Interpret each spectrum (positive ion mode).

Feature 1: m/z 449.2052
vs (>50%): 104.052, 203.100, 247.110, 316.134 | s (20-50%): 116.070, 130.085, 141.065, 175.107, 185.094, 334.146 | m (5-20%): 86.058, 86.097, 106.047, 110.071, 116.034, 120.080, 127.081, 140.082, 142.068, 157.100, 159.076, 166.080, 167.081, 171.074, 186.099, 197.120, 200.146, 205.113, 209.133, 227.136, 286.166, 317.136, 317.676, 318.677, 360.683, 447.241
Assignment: Likely CSCCC(NC(=O)C(NC(=O)C(N)C(C)O)C(C)O)C(=O)N1CCCC1C(=O)O or a close isomer (C18H32N4O7S, [M+H]+). Class: Carboxylic acids and derivatives. Estimated probability 0.75. Retention time: 96 s.
Annotated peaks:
  247.110: C10H19N2O3S+
  227.136: C11H19N2O3+
  209.133: C13H21S+
  203.100: C8H15N2O4+
  200.146: C11H22NS+
  175.107: C7H15N2O3+
  167.081: C8H11N2O2+
  159.076: C6H11N2O3+
  157.100: C12H13+
  142.068: C7H12NS+
  141.065: C6H9N2O2+
  140.082: C6H10N3O+
  130.085: C6H12NO2+
  116.070: C5H10NO2+
  116.034: C4H6NO3+
  110.071: C5H8N3+
  104.052: C4H10NS+
  86.097: C5H12N+
Candidates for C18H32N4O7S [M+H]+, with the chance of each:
  CSCCC(NC(=O)C(NC(=O)C(N)C(C)O)C(C)O)C(=O)N1CCCC1C(=O)O (0.75)
  something else (0.25)

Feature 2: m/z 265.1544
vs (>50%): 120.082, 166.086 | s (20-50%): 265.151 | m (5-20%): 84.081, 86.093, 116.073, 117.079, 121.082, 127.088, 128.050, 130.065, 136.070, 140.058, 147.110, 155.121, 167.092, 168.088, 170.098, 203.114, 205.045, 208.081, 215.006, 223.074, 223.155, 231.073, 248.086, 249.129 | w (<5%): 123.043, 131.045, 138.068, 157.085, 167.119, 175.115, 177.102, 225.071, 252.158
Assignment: Ion C14H21N2O3+, likely [M+H]+ of C14H20N2O3; structure open. Retention time: 99 s.

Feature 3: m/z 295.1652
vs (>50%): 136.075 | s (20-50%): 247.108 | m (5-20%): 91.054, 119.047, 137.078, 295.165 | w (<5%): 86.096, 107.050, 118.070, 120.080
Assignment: Likely H-Tyr-Leu-OH, CC(C)CC(NC(=O)C(N)Cc1ccc(O)cc1)C(=O)O or a close isomer (C15H22N2O4, [M+H]+). Class: Carboxylic acids and derivatives. Estimated probability 0.90. Retention time: 99 s.
Annotated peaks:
  295.165: C15H23N2O4+ precursor
  247.108: C13H15N2O3+
  136.075: C8H10NO+
  91.054: C7H7+
  86.096: C5H12N+
Candidates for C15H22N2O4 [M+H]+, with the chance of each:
  H-Tyr-Leu-OH, CC(C)CC(NC(=O)C(N)Cc1ccc(O)cc1)C(=O)O (0.38)
  H-Tyr-Ile-OH, CCC(C)C(NC(=O)C(N)Cc1ccc(O)cc1)C(=O)O (0.09)
  something else (0.53)

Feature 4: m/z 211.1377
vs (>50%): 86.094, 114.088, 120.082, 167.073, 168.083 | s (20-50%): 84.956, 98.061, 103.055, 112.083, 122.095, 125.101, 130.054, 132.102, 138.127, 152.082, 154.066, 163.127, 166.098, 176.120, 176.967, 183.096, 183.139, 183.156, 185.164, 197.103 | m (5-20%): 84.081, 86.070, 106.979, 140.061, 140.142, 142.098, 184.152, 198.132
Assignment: Small ions: 140.142 C9H18N+, 138.127 C9H16N+. No formula scored well. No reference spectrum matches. Retention time: 102 s.

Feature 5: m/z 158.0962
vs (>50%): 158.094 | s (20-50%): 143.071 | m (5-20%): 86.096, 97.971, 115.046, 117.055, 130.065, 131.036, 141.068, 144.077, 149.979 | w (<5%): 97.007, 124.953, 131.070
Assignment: Losses from the precursor: C2H4 to 130.065. Small ions: 130.065 C9H8N+. Possible markers: 130.065 (indole methylene). No formula scored well. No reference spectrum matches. Retention time: 102 s.

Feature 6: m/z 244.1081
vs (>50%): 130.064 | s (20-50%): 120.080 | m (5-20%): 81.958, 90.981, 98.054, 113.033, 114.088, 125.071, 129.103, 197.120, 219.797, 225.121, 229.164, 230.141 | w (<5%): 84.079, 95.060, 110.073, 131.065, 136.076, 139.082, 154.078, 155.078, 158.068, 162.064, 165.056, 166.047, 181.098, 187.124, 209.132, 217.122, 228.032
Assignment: Ion C13H14N3O2+, likely [M+H]+ of C13H13N3O2; structure open. Estimated probability 0.84. Retention time: 102 s.
Annotated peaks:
  136.076: C8H10NO+
  130.064: C9H8N+
  125.071: C6H9N2O+
  113.033: C4H5N2O2+
  95.060: C5H7N2+

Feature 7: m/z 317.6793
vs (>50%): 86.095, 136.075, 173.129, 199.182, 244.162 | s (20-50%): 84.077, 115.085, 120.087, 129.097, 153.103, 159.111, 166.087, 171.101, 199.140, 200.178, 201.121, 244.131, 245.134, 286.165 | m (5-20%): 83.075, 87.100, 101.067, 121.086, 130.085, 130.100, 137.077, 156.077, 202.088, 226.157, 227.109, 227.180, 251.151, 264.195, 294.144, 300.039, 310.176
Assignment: Small ions: 115.085 C5H11N2O+, 86.095 C5H12N+. Possible markers: 86.095 (leucine or isoleucine immonium). No formula scored well. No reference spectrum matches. Retention time: 103 s.

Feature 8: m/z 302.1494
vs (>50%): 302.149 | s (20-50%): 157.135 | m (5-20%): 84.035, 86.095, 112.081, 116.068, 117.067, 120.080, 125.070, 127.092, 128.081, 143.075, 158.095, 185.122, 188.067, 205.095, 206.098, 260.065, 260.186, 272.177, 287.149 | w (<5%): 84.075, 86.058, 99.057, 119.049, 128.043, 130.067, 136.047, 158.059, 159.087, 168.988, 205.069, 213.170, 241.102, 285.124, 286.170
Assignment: Ion formula C16H20N3O3+; adduct and structure open. A better scan would help confirm this. Retention time: 106 s.

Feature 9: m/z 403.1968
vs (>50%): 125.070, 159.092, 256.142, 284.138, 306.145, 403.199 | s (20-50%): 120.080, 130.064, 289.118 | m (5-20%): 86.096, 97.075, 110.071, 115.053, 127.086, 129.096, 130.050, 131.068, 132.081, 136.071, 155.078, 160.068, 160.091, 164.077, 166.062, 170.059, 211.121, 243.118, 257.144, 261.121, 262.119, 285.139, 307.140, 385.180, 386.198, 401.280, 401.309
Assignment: [M+H]+ of C20H26N4O5; a weak lead is CC(O)C(NC(=O)C(Cc1c[nH]c2ccccc12)NC(=O)C1CCCN1)C(=O)O or something close to it. Estimated probability 0.63. Retention time: 106 s.
Annotated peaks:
  403.199: C20H27N4O5+ precursor
  289.118: C15H17N2O4+
  284.138: C16H18N3O2+
  261.121: C14H17N2O3+
  256.142: C15H18N3O+
  211.121: C14H15N2+
  170.059: C11H8NO+
  159.092: C10H11N2+
  136.071: C3H10N3O3+
  132.081: C9H10N+
  130.064: C9H8N+
  130.050: C5H8NO3+
  127.086: C6H11N2O+
  125.070: C6H9N2O+
  115.053: C9H7+
  110.071: C5H8N3+
  97.075: C5H9N2+
  86.096: C5H12N+
Candidates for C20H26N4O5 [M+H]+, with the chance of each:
  CC(O)C(NC(=O)C(Cc1c[nH]c2ccccc12)NC(=O)C1CCCN1)C(=O)O (0.63)
  something else (0.37)

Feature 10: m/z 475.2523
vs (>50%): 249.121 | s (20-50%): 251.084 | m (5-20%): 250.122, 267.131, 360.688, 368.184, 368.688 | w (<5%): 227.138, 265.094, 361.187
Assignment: Ion formula C22H36N4NaO6+; adduct and structure open. A better scan would help confirm this. Estimated probability 0.92. Retention time: 110 s.
Annotated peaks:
  368.184: C20H27NNaO4+
  227.138: C11H19N2O3+

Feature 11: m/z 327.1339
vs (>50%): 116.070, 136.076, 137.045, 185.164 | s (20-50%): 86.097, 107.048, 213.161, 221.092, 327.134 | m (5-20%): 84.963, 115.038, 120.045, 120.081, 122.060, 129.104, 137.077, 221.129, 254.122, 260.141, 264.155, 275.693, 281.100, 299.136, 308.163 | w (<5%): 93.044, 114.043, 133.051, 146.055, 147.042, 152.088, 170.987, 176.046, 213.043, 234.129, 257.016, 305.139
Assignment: Likely O=C1NC(Cc2ccc(O)cc2)C(=O)NC1Cc1ccc(O)cc1 or a close isomer (C18H18N2O4, [M+H]+). Class: Carboxylic acids and derivatives. Estimated probability 0.75. Retention time: 111 s.
Annotated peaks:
  327.134: C18H19N2O4+ precursor
  299.136: C17H19N2O3+
  221.092: C11H13N2O3+
  147.042: C9H7O2+
  136.076: C8H10NO+
  122.060: C7H8NO+
  116.070: C5H10NO2+
  115.038: C5H7O3+
  107.048: C7H7O+
  93.044: C5H5N2+
  86.097: C5H12N+
Candidates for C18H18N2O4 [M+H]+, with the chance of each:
  O=C1NC(Cc2ccc(O)cc2)C(=O)NC1Cc1ccc(O)cc1 (0.75)
  something else (0.25)

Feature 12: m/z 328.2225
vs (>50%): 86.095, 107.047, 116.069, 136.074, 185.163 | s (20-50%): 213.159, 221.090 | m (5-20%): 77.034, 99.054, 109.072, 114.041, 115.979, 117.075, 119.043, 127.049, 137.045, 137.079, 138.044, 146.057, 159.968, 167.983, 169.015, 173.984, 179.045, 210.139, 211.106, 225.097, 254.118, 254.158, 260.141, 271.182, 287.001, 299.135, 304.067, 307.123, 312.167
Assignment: [M+H]+ of C16H29N3O4; a weak lead is Ile-Val-Pro, CCC(C)C(N)C(=O)NC(C(=O)N1CCCC1C(=O)O)C(C)C or something close to it. Class: Carboxylic acids and derivatives. Estimated probability 0.51. Retention time: 113 s.
Annotated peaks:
  213.159: C11H21N2O2+
  211.106: C10H15N2O3+
  185.163: C10H21N2O+
  179.045: C8H7N2O3+
  137.045: C7H7NO2+•
  136.074: C8H10NO+
  127.049: C5H7N2O2+
  119.043: C3H7N2O3+
  116.069: C5H10NO2+
  107.047: C5H5N3+•
  99.054: C4H7N2O+
  86.095: C5H12N+
Candidates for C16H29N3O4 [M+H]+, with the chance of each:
  Val-Leu-Pro, CC(C)CC(NC(=O)C(N)C(C)C)C(=O)N1CCCC1C(=O)O (0.17)
  Val-Ile-Pro, CCC(C)C(NC(=O)C(N)C(C)C)C(=O)N1CCCC1C(=O)O (0.11)
  Ile-Val-Pro, CCC(C)C(N)C(=O)NC(C(=O)N1CCCC1C(=O)O)C(C)C (0.09)
  Leu-Val-Pro, CC(C)CC(N)C(=O)NC(C(=O)N1CCCC1C(=O)O)C(C)C (0.07)
  something else (0.56)

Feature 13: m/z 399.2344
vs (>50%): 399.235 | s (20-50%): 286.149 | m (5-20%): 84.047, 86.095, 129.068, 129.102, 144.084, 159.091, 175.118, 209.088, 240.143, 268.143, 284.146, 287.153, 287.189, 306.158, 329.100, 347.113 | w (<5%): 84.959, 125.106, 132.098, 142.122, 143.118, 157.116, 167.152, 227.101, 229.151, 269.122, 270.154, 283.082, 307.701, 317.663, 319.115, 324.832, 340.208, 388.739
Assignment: Ion C17H31N6O5+, likely [M+H]+ of C17H30N6O5; structure open. A better scan would help confirm this. Estimated probability 0.75. Retention time: 115 s.
Annotated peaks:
  399.235: C17H31N6O5+ precursor
  340.208: C16H28N4O4+•
  286.149: C11H20N5O4+
  284.146: C12H20N4O4+•
  270.154: C11H20N5O3+
  269.122: C11H17N4O4+
  268.143: C16H18N3O+
  240.143: C10H18N5O2+
  227.101: C10H15N2O4+
  209.088: C5H13N4O5+
  175.118: C6H15N4O2+
  159.091: C10H11N2+
  143.118: C7H15N2O+
  142.122: C8H16NO+
  129.102: C6H13N2O+
  125.106: C7H13N2+
  86.095: C5H12N+

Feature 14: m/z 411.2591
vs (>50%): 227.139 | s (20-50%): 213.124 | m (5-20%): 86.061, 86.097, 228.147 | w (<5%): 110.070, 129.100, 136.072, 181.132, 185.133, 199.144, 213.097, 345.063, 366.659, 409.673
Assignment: Ion C20H35N4O5+, likely [M+H]+ of C20H34N4O5; structure open. Estimated probability 0.82. Retention time: 116 s.
Annotated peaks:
  227.139: C11H19N2O3+
  213.124: C10H17N2O3+
  199.144: C10H19N2O2+
  136.072: C3H10N3O3+
  110.070: C5H8N3+
  86.097: C5H12N+
  86.061: C4H8NO+

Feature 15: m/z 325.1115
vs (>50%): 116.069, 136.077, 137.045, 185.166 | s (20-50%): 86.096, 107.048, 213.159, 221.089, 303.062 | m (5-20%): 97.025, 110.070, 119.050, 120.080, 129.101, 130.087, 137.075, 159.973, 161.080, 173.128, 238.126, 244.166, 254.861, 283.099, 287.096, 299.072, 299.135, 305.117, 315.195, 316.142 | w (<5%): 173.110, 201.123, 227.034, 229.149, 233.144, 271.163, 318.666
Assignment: Small ions: 116.069 C5H10NO2+, 86.096 C5H12N+. Possible markers: 86.096 (leucine or isoleucine immonium). No formula scored well. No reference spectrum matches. Retention time: 117 s.

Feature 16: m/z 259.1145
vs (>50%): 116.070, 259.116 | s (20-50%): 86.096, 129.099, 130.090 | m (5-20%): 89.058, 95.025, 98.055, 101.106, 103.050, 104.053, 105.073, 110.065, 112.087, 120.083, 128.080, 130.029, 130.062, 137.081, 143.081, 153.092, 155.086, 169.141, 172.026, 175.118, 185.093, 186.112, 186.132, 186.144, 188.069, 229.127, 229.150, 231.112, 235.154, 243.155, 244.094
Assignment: Small ions: 155.086 C12H11+, 116.070 C5H10NO2+, 101.106 C5H13N2+, 86.096 C5H12N+. Possible markers: 86.096 (leucine or isoleucine immonium). No formula scored well. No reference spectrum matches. Retention time: 117 s.

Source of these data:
Species named by the depositors: Homo sapiens
Acquired on: maXis
Setting: anaerobic
Material: culture supernatant
Strain: Parabacteroides sp. 31 2
Medium: brain heart infusion broth
Method: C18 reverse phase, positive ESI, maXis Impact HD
Extract: SPE, 100% methanol elution
Project: HMP cultures full set
Keywords: bacteria, cultures, gut
